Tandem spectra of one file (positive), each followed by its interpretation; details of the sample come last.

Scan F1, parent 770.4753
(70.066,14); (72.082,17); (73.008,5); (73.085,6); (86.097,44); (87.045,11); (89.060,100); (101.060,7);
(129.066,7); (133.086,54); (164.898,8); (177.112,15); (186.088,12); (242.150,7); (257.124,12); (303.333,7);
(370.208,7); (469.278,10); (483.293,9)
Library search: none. Formula: undetermined. Small ions: 133.086 C6H13O3+, 129.066 C5H9N2O2+, 101.060 C5H9O2+, 89.060 C4H9O2+, 87.045 C4H7O2+, 86.097 C5H12N+, 70.066 C4H8N+. Often a marker: 133.086 (polyethylene glycol unit), 89.060 (polyethylene glycol unit), 86.097 (leucine or isoleucine immonium); isomers are possible. Eluted at 328 s.

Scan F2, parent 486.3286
(70.066,7) <C4H8N+>; (72.081,6) <C4H10N+>; (84.082,3); (86.097,100) <C5H12N+>; (101.071,2); (112.076,4); (120.081,5) <C8H10N+>; (136.076,2);
(157.133,11); (171.113,5) <C8H15N2O2+>; (176.920,3); (185.129,12) <C9H17N2O2+>; (189.124,6) <C8H17N2O3+>; (219.233,2); (242.150,3)
Ion formula probably C23H44N5O6+. Confidence 0.73. Eluted at 329 s.

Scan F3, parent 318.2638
(57.071,6) <C4H9+>; (70.066,6) <C4H8N+>; (72.081,12) <C4H10N+>; (74.097,100) <C4H12N+>; (86.097,10) <C5H12N+>; (120.081,10) <C8H10N+>
Ion formula probably C17H36NO4+. This spectrum alone may not be enough to confirm it. Confidence 0.73. Eluted at 330 s.

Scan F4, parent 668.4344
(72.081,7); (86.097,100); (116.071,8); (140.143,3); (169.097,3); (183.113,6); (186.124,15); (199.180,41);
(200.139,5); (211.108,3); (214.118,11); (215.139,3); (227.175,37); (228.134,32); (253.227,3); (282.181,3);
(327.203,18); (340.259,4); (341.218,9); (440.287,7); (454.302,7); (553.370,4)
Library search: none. Formula: undetermined. Small ions: 116.071 C5H10NO2+, 86.097 C5H12N+, 72.081 C4H10N+. Often a marker: 86.097 (leucine or isoleucine immonium); isomers are possible. Eluted at 330 s.

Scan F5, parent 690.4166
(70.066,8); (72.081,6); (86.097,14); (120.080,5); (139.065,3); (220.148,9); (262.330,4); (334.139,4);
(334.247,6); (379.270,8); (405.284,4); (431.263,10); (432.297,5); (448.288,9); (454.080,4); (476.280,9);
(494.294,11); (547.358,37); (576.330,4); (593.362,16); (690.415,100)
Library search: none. Formula: undetermined. Small ions: 86.097 C5H12N+, 72.081 C4H10N+, 70.066 C4H8N+. Often a marker: 86.097 (leucine or isoleucine immonium), 70.066 (proline immonium); isomers are possible. Eluted at 331 s.

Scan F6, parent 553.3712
(69.070,3); (72.081,8) <C4H10N+>; (86.097,100) <C5H12N+>; (87.056,2); (140.143,3); (141.103,3); (169.098,3); (183.112,5);
(185.165,3); (186.124,19) <C8H16N3O2+>; (199.180,31) <C11H23N2O+>; (200.139,4); (211.107,4); (214.119,15) <C9H16N3O3+>; (227.175,22) <C12H23N2O2+>; (228.134,27) <C10H18N3O3+>;
(282.182,2); (327.202,16); (340.261,3); (341.218,10); (395.266,2); (440.288,2)
Ion formula probably C27H49N6O6+. Confidence 0.55. Eluted at 332 s.

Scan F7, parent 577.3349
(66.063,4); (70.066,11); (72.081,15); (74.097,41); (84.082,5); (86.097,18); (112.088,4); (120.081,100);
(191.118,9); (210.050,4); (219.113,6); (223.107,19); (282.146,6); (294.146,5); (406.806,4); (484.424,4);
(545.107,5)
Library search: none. Formula: undetermined. Small ions: 120.081 C8H10N+, 86.097 C5H12N+, 74.097 C4H12N+, 72.081 C4H10N+, 70.066 C4H8N+. Often a marker: 120.081 (phenylalanine immonium), 86.097 (leucine or isoleucine immonium); isomers are possible. Eluted at 333 s.

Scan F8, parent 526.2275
(70.066,11) <C4H8N+>; (72.081,6) <C4H10N+>; (86.097,24) <C5H12N+>; (116.071,8) <C5H10NO2+>; (120.081,4) <C8H10N+>; (171.148,5); (199.182,4) <C11H23N2O+>; (232.105,6) <C7H14N5O4+>;
(322.137,17) <C10H20N5O7+>; (423.199,25) <C18H30N3NaO7+•>; (469.203,17); (526.227,100) <precursor>
Ion C24H33N5NaO7+, likely [M+Na]+ of C24H33N5O7; structure open. Another ion of the same compound would help confirm this. Confidence 0.79. Eluted at 333 s.

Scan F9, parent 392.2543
(69.071,4) <C5H9+>; (70.066,8) <C4H8N+>; (72.081,4); (74.097,7) <C4H12N+>; (86.097,100) <C5H12N+>; (93.130,3); (120.081,15) <C8H10N+>; (166.087,4);
(185.885,2); (187.005,3); (199.180,16) <C11H23N2O+>; (227.176,3); (233.162,3); (279.171,4) <C15H23N2O3+>; (303.328,6)
Tentatively Leu-Leu-Phe, CC(C)CC(N)C(=O)NC(CC(C)C)C(=O)NC(Cc1ccccc1)C(=O)O or a related isomer (C21H33N3O4, [M+H]+). Class: Polypeptides. Confidence 0.52. Eluted at 334 s.
Chance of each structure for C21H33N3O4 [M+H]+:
  Leu-Leu-Phe, CC(C)CC(N)C(=O)NC(CC(C)C)C(=O)NC(Cc1ccccc1)C(=O)O 0.21
  Ile-Leu-Phe, CCC(C)C(N)C(=O)NC(CC(C)C)C(=O)NC(Cc1ccccc1)C(=O)O 0.05
  Leu-Ile-Phe, CCC(C)C(NC(=O)C(N)CC(C)C)C(=O)NC(Cc1ccccc1)C(=O)O 0.05
  Ile-Ile-Phe, CCC(C)C(N)C(=O)NC(C(=O)NC(Cc1ccccc1)C(=O)O)C(C)CC 0.04
  none of these 0.65

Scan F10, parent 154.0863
(53.039,8) <C4H5+>; (55.055,6) <C4H7+>; (57.034,9) <C3H5O+>; (67.055,7) <C5H7+>; (80.050,6) <C5H6N+>; (81.058,9); (82.066,26) <C5H8N+>; (91.055,51) <C7H7+>;
(93.070,76) <C7H9+>; (94.066,24) <C6H8N+>; (95.050,14) <C6H7O+>; (95.073,95); (98.060,9) <C5H8NO+>; (105.045,9); (108.081,14) <C7H10N+>; (110.097,77) <C7H12N+>;
(111.080,10) <C7H11O+>; (112.076,9) <C6H10NO+>; (116.967,15); (130.982,100); (148.977,7); (154.086,43) <precursor>
Composition C8H12NO2+; not identified further. Confidence 1.00. Eluted at 334 s.

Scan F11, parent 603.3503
(70.066,100) <C4H8N+>; (72.040,4); (72.081,12) <C4H10N+>; (86.097,58) <C5H12N+>; (88.040,5) <C3H6NO2+>; (92.889,4); (98.060,4) <C5H8NO+>; (120.081,26) <C8H10N+>;
(133.061,11) <C4H9N2O3+>; (151.968,5); (183.150,53) <C10H19N2O+>; (194.880,4); (211.123,6) <C14H15N2+>; (211.144,45) <C11H19N2O2+>; (233.165,7) <C14H21N2O+>; (280.129,10) <C13H18N3O4+>;
(358.212,6); (371.840,5); (431.684,4); (490.262,5)
Ion C30H47N6O7+, likely [M+H]+ of C30H46N6O7; structure open. Confidence 0.75. Eluted at 335 s.

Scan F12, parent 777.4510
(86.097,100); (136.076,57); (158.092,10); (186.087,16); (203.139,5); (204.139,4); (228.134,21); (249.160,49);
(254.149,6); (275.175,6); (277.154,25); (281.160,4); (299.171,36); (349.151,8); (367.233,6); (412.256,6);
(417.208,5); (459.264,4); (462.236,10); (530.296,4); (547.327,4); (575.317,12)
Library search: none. Formula: undetermined. Small ions: 136.076 C8H10NO+, 86.097 C5H12N+. Often a marker: 136.076 (tyrosine immonium), 86.097 (leucine or isoleucine immonium); isomers are possible. Eluted at 339 s.

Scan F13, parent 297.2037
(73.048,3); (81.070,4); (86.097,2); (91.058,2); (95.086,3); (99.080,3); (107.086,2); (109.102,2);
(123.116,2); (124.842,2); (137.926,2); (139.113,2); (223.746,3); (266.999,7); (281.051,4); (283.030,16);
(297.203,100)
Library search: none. Formula: undetermined. Small ions: 99.080 C6H11O+, 95.086 C7H11+, 86.097 C5H12N+, 81.070 C6H9+. Often a marker: 86.097 (leucine or isoleucine immonium); isomers are possible. Eluted at 340 s.

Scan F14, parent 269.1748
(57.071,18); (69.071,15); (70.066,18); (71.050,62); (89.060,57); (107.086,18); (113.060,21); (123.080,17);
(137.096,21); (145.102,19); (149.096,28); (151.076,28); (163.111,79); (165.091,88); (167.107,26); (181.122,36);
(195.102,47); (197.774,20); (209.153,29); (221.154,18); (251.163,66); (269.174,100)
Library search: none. Formula: undetermined. Small ions: 151.076 C9H11O2+, 149.096 C10H13O+, 137.096 C9H13O+, 113.060 C6H9O2+, 107.086 C8H11+, 89.060 C4H9O2+, 71.050 C4H7O+, 70.066 C4H8N+, 69.071 C5H9+. Often a marker: 89.060 (polyethylene glycol unit), 70.066 (proline immonium); isomers are possible. Eluted at 341 s.

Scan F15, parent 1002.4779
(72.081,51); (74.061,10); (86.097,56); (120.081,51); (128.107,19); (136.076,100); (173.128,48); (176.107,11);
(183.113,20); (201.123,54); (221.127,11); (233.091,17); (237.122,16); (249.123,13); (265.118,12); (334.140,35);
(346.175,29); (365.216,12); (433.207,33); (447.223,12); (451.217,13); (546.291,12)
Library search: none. Formula: undetermined. Small ions: 173.128 C8H17N2O2+, 136.076 C8H10NO+, 120.081 C8H10N+, 86.097 C5H12N+, 74.061 C3H8NO+, 72.081 C4H10N+. Often a marker: 136.076 (tyrosine immonium), 120.081 (phenylalanine immonium), 86.097 (leucine or isoleucine immonium); isomers are possible. Eluted at 342 s.

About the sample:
Organism: Leptolyngbya boryana PCC 6306
Acquired on: Q Exactive HF
Preparation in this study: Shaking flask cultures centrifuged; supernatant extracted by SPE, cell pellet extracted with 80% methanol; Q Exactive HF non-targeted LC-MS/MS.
Run details: setting: shaking flask culture; extract: solid phase extraction; material: culture supernatant
Dataset: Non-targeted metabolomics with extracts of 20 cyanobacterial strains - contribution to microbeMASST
